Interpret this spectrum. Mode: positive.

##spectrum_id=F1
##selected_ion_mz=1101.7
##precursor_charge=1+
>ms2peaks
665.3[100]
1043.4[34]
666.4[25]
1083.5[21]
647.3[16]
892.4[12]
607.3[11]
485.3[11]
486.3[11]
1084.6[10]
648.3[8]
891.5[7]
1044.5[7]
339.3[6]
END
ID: Tentatively Aureobasidin A, CCC(C)C1NC(=O)C2CCCN2C(=O)C(Cc2ccccc2)N(C)C(=O)C(Cc2ccccc2)NC(=O)C(C(C)C)N(C)C(=O)C(C(C)CC)OC(=O)C(C(C)(C)O)N(C)C(=O)C(CC(C)C)NC(=O)C(C(C)C)N(C)C1=O or a related isomer (C60H92N8O11, [M+H]+). A better scan would help confirm this. Retention time: 21.6 min. CE 35.
Structure candidates for C60H92N8O11 [M+H]+, most likely first: 52% Aureobasidin A, CCC(C)C1NC(=O)C2CCCN2C(=O)C(Cc2ccccc2)N(C)C(=O)C(Cc2ccccc2)NC(=O)C(C(C)C)N(C)C(=O)C(C(C)CC)OC(=O)C(C(C)(C)O)N(C)C(=O)C(CC(C)C)NC(=O)C(C(C)C)N(C)C1=O; 8% CCC(C)C1OC(=O)C(C(C)(C)O)N(C)C(=O)C(CC(C)C)NC(=O)C(C(C)C)N(C)C(=O)C(CC(C)C)NC(=O)C2CCCN2C(=O)C(Cc2ccccc2)N(C)C(=O)C(Cc2ccccc2)NC(=O)C(C(C)C)N(C)C1=O; 4% CCC(C)C1NC(=O)C2CCCN2C(=O)C(Cc2ccccc2)N(C)C(=O)C(Cc2ccccc2)NC(=O)C(C(C)C)N(C)C(=O)C(C(C)CC)OC(=O)C(C(O)CC)N(C)C(=O)C(CC(C)C)NC(=O)C(C(C)C)N(C)C1=O; 3% CCC(C)C1NC(=O)C2CCCN2C(=O)C(Cc2ccccc2)N(C)C(=O)C(Cc2ccccc2)NC(=O)C(C(C)C)N(C)C(=O)C(C(C)CC)OC(=O)C(C(C)CO)N(C)C(=O)C(CC(C)C)NC(=O)C(C(C)C)N(C)C1=O; 33% something else

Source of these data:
Listed for the study as a whole: Arabidopsis thaliana, blank sample
Instrument: LTQ-FT (Thermo Fisher Scientific)
Sample: ecotype: Col-0; organism: Arabidopsis thaliana; genotype: wild-type
Data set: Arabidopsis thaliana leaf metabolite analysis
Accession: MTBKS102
